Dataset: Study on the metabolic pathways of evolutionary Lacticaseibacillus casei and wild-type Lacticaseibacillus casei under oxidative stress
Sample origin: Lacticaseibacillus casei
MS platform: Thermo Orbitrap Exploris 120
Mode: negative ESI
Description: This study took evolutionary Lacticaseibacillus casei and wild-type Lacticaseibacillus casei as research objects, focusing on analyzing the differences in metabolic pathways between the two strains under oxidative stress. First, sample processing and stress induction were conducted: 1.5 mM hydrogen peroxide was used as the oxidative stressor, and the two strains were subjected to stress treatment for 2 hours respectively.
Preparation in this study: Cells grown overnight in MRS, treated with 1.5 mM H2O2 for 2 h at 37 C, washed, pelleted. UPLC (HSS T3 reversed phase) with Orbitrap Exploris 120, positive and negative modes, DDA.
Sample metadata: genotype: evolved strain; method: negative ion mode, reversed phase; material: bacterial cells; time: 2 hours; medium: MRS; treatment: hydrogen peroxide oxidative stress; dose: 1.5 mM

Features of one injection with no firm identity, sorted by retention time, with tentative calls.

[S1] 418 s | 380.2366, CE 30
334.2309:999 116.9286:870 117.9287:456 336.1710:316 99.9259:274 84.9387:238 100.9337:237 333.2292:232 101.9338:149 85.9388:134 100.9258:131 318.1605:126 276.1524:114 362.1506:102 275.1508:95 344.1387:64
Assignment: Best ion formula, uncertain: C18H35O8-. The selected precursor is its M+1 isotope peak. The spectrum may be mixed.

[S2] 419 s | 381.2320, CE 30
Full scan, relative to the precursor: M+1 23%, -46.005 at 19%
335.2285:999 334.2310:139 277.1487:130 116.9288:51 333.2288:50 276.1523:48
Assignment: Best ion formula, uncertain: C18H35O8-. The selected precursor is its M+2 isotope peak.

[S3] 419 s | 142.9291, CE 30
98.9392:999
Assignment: Likely inorganic or metal-containing ion.

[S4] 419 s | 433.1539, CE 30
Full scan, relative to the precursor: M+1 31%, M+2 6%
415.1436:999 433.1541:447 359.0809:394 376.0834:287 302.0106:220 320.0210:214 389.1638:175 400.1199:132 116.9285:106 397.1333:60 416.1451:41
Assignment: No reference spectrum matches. Ranked ion formulas (unconfirmed): C21H26N2O6P- 0.54; C19H29O9S- 0.24. Top candidate: [M-H]- of C21H27N2O6P. If C21H26N2O6P-: fragment formulas: 415.1436 C21H24N2O5P-, 397.1333 C21H22N2O4P-, 389.1638 C20H26N2O4P-, 359.0809 C17H16N2O5P-. Mass differences fit H2O to 415.1436, CO2 to 389.1638.

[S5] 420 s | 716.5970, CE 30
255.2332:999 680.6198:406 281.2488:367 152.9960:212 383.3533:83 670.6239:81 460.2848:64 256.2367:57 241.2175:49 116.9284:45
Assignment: C42H83ClNO5-; most likely C42H83NO5 as [M+Cl]-. No structure assigned. The spectrum may be mixed.
Peak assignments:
- 680.6198: C42H82NO5- (loss of HCl)
- 383.3533: C24H47O3-
- 281.2488: C18H33O2-
- 255.2332: C16H31O2-
- 241.2175: C15H29O2-
- 152.9960: C4H6ClO4-

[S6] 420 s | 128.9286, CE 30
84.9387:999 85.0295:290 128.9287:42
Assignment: Likely inorganic or metal-containing ion. The spectrum may be mixed.

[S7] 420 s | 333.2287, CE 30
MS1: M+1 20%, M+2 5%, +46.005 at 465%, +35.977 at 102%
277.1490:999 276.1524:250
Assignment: Composition C17H33O6-; not identified further. Another ion of the same compound would help confirm this. Much of the strong signal is not assigned to this ion.

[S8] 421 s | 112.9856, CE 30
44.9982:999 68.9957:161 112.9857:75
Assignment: Best ion formula, uncertain: C2F3O2-. Much of the strong signal is not assigned to this ion.

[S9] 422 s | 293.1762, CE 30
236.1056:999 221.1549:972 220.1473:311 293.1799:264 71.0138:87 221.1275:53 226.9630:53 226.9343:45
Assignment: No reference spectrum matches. Ranked ion formulas (unconfirmed): C17H25O4- 0.89. If C17H25O4-: fragment formulas: 221.1549 C14H21O2-, 71.0138 C3H3O2-.

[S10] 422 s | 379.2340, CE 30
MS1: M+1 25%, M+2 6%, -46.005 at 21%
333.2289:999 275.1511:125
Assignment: Composition C18H35O8-; not identified further. A better scan would help confirm this.
Peak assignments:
- 333.2289: C17H33O6- (loss of CH2O2)
- 275.1511: C13H23O6-

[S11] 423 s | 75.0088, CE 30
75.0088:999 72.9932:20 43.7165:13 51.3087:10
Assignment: Composition C2H3O3-; not identified further. A better scan would help confirm this.

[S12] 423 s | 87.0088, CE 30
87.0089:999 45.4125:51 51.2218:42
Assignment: Composition C3H3O3-; not identified further. A better scan would help confirm this.

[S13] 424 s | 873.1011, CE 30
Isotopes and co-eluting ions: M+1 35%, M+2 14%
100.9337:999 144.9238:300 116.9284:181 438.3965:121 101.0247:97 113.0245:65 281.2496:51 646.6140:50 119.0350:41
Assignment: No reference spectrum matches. Formula: undetermined. By mass alone: 113.0245 C5H5O3-, 101.0247 C4H5O3-.

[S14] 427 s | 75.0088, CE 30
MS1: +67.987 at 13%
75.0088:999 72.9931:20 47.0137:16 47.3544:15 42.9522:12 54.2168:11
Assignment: C2H3O3-; most likely C2H4O3 as [M-H]-. No structure assigned.

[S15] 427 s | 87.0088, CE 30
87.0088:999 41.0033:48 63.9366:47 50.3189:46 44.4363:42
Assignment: Composition C3H3O3-; not identified further. A better scan would help confirm this.

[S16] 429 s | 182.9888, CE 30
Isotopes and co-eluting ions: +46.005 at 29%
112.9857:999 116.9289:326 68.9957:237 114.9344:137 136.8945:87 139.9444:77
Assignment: Likely inorganic or metal-containing ion.
